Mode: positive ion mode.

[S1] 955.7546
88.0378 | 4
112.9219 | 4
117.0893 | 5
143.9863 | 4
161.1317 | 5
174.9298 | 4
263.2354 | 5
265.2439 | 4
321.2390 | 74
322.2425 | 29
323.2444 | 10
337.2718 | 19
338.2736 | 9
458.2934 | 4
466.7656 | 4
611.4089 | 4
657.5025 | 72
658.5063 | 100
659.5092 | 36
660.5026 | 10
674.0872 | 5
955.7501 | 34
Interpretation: Ion formula probably C57H104NaO9+. This spectrum alone may not be enough to confirm it. Observed at 12.8 min.

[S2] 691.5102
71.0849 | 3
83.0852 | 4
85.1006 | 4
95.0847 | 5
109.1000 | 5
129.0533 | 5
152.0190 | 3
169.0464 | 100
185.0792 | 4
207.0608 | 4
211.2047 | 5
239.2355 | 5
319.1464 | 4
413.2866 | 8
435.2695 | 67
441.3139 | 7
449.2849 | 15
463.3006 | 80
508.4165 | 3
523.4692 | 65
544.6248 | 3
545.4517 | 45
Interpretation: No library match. Candidate ion formulas, none certain: C39H72NaO8+, score 0.11. Mass differences fit C6H10O4 to 545.4517. Fragments with one fitting formula: 95.0847 C7H11+. Observed at 12.7 min.

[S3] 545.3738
71.0849 | 3
189.0302 | 1
259.1076 | 1
265.0608 | 7 C13H14O4P+
335.1386 | 49 C18H24O4P+
336.1420 | 4
405.2165 | 100 C23H34O4P+
406.2198 | 10
475.2942 | 10 C28H44O4P+ loss of C5H10
Interpretation: Likely formula C33H53O4P ([M+H]+, ion C33H54O4P+). Confidence 0.85. Observed at 12.2 min.
Possible structures for C33H53O4P [M+H]+ (probability): CCC(C)(C)c1ccc(OP(=O)(OC)Oc2ccc(C(C)(C)CC)cc2C(C)(C)CC)c(C(C)(C)CC)c1 (in silico) 0.17 | not listed 0.83

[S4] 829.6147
109.0985 | 2
173.1140 | 1
195.0983 | 8 C9H16NaO3+
229.1418 | 4 C12H21O4+
263.2359 | 3
283.2623 | 4 C18H35O2+
284.2633 | 2
321.2385 | 27 C18H34NaO3+
322.2419 | 5
337.2723 | 9 C21H37O3+
338.2740 | 2
361.2691 | 1
491.3704 | 2
509.3838 | 2
531.3628 | 100 C30H52NaO6+
532.3662 | 29
657.5033 | 21
658.5052 | 8
829.6115 | 57 C48H86NaO9+ precursor
Interpretation: Ion formula probably C48H86NaO9+. Observed at 11.8 min.

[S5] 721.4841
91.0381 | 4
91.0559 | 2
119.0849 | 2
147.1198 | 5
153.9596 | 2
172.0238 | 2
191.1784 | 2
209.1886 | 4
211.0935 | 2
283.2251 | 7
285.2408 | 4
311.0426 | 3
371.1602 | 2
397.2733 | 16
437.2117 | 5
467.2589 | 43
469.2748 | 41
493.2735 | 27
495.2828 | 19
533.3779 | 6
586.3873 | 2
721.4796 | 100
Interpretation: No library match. No confident formula. Fragments with one fitting formula: 119.0849 C9H11+, 91.0381 C3H7O3+. Observed at 11.8 min.

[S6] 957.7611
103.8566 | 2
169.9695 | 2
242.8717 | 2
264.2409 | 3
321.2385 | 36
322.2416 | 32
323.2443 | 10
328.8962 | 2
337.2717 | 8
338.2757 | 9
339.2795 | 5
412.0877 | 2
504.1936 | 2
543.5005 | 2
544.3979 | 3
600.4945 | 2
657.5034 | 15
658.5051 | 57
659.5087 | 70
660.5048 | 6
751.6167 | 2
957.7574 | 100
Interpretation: Ion formula probably C57H104NaO9+. What was isolated is the M+2 isotope of that ion. Observed at 12.9 min.

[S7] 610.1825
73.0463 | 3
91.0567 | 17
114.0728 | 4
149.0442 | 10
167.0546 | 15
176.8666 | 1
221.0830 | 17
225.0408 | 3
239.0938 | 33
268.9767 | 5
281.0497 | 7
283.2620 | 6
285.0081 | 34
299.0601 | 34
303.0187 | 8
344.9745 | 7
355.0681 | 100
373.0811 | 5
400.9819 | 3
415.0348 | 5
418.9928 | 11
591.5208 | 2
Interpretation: Likely siloxane background ion. Confidence 0.95. Observed at 11.8 min.

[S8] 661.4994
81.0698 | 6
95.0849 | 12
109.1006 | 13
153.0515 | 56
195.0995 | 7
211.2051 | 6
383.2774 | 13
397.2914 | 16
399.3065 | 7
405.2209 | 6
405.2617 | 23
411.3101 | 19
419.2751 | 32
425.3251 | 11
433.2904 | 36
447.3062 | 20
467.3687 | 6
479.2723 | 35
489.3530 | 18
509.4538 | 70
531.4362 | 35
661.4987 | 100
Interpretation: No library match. No confident formula. Fragments with one fitting formula: 109.1006 C8H13+, 95.0849 C7H11+, 81.0698 C6H9+. Observed at 12.9 min.

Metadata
Source given for the study: environmental samples
MS platform: LTQ Orbitrap Elite
Material: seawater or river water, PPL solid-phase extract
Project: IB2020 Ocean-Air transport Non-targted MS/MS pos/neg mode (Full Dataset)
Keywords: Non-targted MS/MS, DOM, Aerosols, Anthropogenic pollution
